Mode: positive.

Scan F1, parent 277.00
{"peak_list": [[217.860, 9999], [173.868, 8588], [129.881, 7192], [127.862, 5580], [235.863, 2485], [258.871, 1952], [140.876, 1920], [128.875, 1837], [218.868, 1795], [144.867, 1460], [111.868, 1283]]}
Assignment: Likely inorganic or metal-containing ion. It comes off at 69 s.

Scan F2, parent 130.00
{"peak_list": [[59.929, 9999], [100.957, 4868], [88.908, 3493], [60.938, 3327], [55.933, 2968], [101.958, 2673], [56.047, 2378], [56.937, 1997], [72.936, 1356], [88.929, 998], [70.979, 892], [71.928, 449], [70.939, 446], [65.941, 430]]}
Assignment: Likely inorganic or metal-containing ion. It comes off at 69 s.

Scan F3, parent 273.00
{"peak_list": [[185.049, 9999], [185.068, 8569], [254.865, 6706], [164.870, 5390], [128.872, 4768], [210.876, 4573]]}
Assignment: Likely inorganic or metal-containing ion. A better scan would help confirm this. It comes off at 70 s.

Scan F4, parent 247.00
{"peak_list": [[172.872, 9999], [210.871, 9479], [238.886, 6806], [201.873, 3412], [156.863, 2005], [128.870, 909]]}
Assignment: Likely inorganic or metal-containing ion. It comes off at 70 s.

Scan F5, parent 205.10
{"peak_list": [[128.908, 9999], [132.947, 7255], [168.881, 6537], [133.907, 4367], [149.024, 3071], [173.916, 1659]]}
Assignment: Likely inorganic or metal-containing ion. A better scan would help confirm this. It comes off at 69 s.

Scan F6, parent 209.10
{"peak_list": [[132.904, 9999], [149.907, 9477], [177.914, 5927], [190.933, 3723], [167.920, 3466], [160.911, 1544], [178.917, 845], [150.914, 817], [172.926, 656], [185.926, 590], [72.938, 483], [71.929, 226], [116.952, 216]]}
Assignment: Likely inorganic or metal-containing ion. It comes off at 70 s.

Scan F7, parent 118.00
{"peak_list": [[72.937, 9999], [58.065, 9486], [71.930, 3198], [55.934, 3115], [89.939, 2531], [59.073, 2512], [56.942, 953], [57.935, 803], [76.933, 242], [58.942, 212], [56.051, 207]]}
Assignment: Likely inorganic or metal-containing ion. It comes off at 69 s.

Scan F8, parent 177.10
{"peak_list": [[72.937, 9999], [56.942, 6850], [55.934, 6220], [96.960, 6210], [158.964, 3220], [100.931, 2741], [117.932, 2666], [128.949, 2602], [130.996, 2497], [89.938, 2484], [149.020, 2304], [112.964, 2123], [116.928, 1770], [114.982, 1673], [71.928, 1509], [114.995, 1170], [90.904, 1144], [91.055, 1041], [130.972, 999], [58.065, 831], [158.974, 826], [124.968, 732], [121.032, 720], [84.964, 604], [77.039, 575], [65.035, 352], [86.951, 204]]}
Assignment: Likely inorganic or metal-containing ion. The spectrum may be mixed. It comes off at 69 s.

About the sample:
Acquired on: ABI Sciex 5600 TripleTOF
Preparation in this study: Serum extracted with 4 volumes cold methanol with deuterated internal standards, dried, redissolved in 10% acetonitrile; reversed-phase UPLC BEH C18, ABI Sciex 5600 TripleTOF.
Run type: standard
Sample: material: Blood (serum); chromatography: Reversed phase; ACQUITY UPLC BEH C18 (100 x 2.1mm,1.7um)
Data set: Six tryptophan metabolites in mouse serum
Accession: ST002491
